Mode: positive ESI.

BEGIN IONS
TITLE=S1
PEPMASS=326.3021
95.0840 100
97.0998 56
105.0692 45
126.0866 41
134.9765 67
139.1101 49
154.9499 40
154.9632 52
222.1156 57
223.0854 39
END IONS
Ion formula probably C20H40NO2+. Much of the strong signal is not assigned to this ion. Eluted at 11.4 min.

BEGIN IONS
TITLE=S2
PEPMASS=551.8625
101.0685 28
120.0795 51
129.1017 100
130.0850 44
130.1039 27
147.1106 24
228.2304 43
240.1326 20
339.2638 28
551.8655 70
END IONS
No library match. No confident formula. Small ions: 147.1106 C6H15N2O2+, 101.0685 C4H9N2O+. Eluted at 8.9 min.

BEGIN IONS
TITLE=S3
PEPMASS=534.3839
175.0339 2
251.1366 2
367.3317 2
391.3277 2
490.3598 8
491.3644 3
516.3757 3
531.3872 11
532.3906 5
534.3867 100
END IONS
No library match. No confident formula. Mass differences fit H2O to 516.3757. Eluted at 12.1 min.

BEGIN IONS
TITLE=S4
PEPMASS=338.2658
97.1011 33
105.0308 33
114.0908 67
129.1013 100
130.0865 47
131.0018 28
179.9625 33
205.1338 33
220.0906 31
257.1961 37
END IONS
The ion is C20H36NO3+. This scan alone may not settle the call. Much of the strong signal is not assigned to this ion. Eluted at 10.6 min.

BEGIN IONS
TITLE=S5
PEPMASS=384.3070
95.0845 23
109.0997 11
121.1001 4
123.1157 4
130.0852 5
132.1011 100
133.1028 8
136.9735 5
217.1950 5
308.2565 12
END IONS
Ion formula probably C22H42NO4+. Class: Carboxylic acids and derivatives. Eluted at 11.2 min.

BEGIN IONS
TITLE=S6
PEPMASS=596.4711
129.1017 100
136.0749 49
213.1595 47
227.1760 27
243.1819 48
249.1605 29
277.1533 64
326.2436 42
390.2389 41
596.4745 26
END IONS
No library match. No confident formula. Eluted at 9.1 min.

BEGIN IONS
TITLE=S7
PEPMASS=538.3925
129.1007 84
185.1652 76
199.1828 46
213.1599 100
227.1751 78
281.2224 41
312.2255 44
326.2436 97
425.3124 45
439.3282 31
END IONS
Ion formula probably C28H52N5O5+. Eluted at 9.7 min.

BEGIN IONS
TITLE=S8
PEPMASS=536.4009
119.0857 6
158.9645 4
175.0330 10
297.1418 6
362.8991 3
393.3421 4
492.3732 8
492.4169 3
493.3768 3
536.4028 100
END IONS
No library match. No confident formula. Eluted at 11.8 min.

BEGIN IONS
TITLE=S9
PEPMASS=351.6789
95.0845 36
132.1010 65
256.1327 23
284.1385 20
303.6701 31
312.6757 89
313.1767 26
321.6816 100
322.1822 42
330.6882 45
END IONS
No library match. No confident formula. Eluted at 10.2 min.

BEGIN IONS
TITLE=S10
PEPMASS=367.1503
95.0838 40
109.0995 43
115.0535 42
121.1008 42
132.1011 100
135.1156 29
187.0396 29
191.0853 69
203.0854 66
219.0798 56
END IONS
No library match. Candidate ion formulas, none certain: C14H27N2O7S+ 0.09. Eluted at 10.5 min.

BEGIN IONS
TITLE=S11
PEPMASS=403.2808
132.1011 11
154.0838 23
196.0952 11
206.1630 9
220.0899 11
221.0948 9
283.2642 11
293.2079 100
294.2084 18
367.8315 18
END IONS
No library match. No confident formula. Eluted at 11.4 min.

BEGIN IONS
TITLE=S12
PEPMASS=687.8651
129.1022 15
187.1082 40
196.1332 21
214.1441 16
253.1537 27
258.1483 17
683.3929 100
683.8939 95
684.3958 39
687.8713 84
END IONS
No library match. No confident formula. Eluted at 9.3 min.

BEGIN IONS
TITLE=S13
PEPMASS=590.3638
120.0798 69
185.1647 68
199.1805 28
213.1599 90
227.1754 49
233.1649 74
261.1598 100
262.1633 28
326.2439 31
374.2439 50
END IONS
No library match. No confident formula. Eluted at 10.2 min.

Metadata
Organism or sample type: Photorhabdus or Xenorhabdus
MS platform: impact
Preparation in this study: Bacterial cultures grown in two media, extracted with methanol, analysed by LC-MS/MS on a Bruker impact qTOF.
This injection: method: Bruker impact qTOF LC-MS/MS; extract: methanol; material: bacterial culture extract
Data set: PhotoXeno Thai screen
